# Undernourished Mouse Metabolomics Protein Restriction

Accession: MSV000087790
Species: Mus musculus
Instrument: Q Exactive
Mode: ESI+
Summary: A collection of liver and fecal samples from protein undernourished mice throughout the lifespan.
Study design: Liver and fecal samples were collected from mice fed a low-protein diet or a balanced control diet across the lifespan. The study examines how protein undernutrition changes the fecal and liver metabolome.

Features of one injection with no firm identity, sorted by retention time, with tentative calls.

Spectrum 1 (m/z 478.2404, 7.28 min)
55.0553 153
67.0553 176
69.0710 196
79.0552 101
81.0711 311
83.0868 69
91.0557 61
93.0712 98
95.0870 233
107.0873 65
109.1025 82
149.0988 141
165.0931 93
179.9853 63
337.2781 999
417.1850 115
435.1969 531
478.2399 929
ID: By mass alone: 83.0868 C6H11+, 81.0711 C6H9+, 79.0552 C6H7+, 69.0710 C5H9+, 67.0553 C5H7+, 55.0553 C4H7+.

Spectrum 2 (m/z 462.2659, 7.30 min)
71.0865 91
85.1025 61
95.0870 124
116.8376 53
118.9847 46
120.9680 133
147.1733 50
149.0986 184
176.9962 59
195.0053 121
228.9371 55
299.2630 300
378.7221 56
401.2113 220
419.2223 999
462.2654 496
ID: Best ion formula, uncertain: C24H41NNaO4S+. Another ion of the same compound would help confirm this. (p = 0.52).
Annotated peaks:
m/z 462.2654 precursor
m/z 419.2223 C22H36NaO4S+ (C2H5N lost)
m/z 401.2113 C22H34NaO3S+ (C2H7NO lost)
m/z 149.0986 C7H17OS+
m/z 71.0865 C5H11+

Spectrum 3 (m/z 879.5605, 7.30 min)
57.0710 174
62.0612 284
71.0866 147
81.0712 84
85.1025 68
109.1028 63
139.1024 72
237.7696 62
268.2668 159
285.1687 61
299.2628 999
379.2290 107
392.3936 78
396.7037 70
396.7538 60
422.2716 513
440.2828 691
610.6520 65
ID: Possibly a dimer of the ion at 440.2828. By mass alone: 71.0866 C5H11+, 62.0612 C2H8NO+, 57.0710 C4H9+.

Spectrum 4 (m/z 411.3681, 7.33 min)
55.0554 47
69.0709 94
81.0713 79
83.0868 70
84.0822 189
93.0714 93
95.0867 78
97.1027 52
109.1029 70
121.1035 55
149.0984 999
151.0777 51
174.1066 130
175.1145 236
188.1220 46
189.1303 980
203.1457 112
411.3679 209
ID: By mass alone: 95.0867 C7H11+, 69.0709 C5H9+.

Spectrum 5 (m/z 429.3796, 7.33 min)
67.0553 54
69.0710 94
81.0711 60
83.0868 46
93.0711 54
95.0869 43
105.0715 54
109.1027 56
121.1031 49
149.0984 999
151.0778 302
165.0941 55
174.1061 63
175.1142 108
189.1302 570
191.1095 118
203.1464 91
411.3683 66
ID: By mass alone: 81.0711 C6H9+, 69.0710 C5H9+, 67.0553 C5H7+.

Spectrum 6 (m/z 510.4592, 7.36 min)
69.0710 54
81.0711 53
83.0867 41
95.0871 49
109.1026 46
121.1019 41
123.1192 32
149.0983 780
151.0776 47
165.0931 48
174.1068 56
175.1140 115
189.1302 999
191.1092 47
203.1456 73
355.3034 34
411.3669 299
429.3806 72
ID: By mass alone: 81.0711 C6H9+, 69.0710 C5H9+.

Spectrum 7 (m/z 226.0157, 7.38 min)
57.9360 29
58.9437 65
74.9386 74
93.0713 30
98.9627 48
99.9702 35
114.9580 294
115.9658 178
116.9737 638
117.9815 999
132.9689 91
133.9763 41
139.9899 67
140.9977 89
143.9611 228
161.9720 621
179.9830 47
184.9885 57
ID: Reads as inorganic or metal-containing ion. (p = 0.80)

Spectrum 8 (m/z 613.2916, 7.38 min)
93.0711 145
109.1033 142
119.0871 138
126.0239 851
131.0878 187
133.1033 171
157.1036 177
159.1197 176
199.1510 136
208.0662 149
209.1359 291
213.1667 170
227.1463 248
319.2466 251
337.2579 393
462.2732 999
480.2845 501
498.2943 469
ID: By mass alone: 93.0711 C7H9+.

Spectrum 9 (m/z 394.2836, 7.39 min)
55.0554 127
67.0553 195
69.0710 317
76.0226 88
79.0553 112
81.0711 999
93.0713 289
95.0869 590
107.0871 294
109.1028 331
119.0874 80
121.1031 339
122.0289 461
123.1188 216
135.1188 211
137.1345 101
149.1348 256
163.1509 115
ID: By mass alone: 81.0711 C6H9+, 79.0553 C6H7+, 69.0710 C5H9+, 67.0553 C5H7+, 55.0554 C4H7+.

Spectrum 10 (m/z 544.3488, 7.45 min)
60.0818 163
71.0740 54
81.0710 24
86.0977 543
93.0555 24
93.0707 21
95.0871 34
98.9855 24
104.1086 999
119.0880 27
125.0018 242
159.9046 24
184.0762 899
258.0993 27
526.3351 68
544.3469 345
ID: By mass alone: 86.0977 C5H12N+, 60.0818 C3H10N+.

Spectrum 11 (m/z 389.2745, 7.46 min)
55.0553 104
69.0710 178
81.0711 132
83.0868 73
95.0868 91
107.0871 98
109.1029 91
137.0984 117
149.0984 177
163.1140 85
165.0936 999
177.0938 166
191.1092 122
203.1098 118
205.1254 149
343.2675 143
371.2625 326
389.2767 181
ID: Candidate ion formulas, none certain: C21H41O4S+ (69% of fragment height). Mass differences fit H2O to 371.2625, CH2O2 to 343.2675. By mass alone: 81.0711 C6H9+, 69.0710 C5H9+, 55.0553 C4H7+.

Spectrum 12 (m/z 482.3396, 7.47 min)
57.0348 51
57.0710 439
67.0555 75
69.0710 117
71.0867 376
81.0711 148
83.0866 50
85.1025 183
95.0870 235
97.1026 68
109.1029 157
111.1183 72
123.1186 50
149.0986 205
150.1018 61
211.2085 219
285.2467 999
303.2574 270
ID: By mass alone: 83.0866 C6H11+, 81.0711 C6H9+, 71.0867 C5H11+, 69.0710 C5H9+, 67.0555 C5H7+, 57.0710 C4H9+.

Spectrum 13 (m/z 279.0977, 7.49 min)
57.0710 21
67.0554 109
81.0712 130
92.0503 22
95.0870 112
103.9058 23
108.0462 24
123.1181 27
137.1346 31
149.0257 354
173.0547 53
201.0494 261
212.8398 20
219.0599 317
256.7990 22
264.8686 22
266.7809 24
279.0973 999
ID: Mass differences fit C6H6 to 201.0494. By mass alone: 173.0547 C6H9N2O4+, 92.0503 C6H6N+, 67.0554 C5H7+, 57.0710 C4H9+.

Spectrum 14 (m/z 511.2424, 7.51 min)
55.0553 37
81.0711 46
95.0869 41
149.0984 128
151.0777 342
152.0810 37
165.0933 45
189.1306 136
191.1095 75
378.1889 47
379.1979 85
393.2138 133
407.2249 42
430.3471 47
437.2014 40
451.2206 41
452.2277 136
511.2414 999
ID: Mass differences fit C2H4O2 to 451.2206, C5H8O4 to 379.1979. By mass alone: 81.0711 C6H9+, 55.0553 C4H7+.

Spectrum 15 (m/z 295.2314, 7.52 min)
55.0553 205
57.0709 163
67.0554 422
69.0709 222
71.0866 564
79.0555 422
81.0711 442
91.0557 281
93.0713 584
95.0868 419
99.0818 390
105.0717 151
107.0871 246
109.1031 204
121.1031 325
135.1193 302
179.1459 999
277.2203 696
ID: Mass differences fit H2O to 277.2203. By mass alone: 81.0711 C6H9+, 79.0555 C6H7+, 71.0866 C5H11+, 69.0709 C5H9+, 67.0554 C5H7+, 57.0709 C4H9+, 55.0553 C4H7+.

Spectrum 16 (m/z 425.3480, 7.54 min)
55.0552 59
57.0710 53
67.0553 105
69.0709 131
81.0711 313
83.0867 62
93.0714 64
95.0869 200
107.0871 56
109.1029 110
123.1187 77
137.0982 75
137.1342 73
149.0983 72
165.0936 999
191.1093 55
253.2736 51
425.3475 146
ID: By mass alone: 83.0867 C6H11+, 81.0711 C6H9+, 69.0709 C5H9+, 67.0553 C5H7+, 57.0710 C4H9+, 55.0552 C4H7+.

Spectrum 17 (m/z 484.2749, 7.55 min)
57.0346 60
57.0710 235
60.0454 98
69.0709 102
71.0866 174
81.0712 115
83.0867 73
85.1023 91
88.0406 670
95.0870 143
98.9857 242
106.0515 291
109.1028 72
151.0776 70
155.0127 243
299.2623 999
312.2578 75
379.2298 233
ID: Best ion formula, uncertain: C25H42NO6S+. This scan alone may not settle the call. (p = 0.55).
Possible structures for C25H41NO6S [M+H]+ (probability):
0.11 Cc1c(O)cc2c(c1C)OC(C)(CCCC(C)CCCC(C)C(=O)NCCS(=O)(=O)O)CC2 (in silico)
0.89 not listed
Annotated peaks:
m/z 85.1023 C6H13+
m/z 83.0867 C6H11+
m/z 71.0866 C5H11+
m/z 69.0709 C5H9+
m/z 60.0454 C2H6NO+
m/z 57.0710 C4H9+
m/z 57.0346 C3H5O+

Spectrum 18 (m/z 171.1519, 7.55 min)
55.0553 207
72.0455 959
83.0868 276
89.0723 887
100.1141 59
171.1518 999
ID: By mass alone: 83.0868 C6H11+, 72.0455 C3H6NO+, 55.0553 C4H7+.

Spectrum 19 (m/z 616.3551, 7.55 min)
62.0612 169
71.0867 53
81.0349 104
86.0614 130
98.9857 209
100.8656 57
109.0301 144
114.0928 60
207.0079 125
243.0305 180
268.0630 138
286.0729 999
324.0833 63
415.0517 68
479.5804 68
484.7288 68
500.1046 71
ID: By mass alone: 71.0867 C5H11+, 62.0612 C2H8NO+.

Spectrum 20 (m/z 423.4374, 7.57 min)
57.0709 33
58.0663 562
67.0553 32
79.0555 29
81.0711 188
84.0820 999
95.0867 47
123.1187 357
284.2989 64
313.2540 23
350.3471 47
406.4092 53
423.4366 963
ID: By mass alone: 81.0711 C6H9+, 58.0663 C3H8N+.

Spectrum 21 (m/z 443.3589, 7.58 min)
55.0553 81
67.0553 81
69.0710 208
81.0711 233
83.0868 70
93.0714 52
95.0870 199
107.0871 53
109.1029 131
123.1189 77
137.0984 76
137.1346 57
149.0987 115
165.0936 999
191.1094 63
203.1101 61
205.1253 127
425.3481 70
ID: Candidate ion formulas, none certain: C26H51O3S+ (66% of fragment height). By mass alone: 83.0868 C6H11+, 81.0711 C6H9+, 69.0710 C5H9+, 67.0553 C5H7+, 55.0553 C4H7+.

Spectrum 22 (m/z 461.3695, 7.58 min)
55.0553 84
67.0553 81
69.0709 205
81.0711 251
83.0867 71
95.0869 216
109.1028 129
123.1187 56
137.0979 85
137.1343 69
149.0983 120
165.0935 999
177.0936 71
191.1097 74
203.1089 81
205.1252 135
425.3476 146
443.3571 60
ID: Mass differences fit 2 H2O to 425.3476. By mass alone: 83.0867 C6H11+, 81.0711 C6H9+, 69.0709 C5H9+, 67.0553 C5H7+, 55.0553 C4H7+.

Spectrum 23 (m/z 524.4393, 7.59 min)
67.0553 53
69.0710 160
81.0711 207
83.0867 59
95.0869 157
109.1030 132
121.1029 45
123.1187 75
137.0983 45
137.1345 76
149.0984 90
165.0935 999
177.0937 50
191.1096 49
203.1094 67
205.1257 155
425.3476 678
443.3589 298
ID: By mass alone: 83.0867 C6H11+, 69.0710 C5H9+, 67.0553 C5H7+.

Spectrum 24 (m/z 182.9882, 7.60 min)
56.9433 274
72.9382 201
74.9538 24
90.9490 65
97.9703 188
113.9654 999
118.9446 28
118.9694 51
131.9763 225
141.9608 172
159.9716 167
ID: Reads as inorganic or metal-containing ion. (p = 0.80)

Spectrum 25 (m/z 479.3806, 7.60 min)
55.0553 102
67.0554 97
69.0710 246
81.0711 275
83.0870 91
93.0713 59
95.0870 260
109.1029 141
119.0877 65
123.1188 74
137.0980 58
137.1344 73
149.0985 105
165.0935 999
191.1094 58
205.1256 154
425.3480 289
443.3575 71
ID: Mass differences fit 3 H2O to 425.3480. By mass alone: 69.0710 C5H9+, 67.0554 C5H7+, 55.0553 C4H7+.
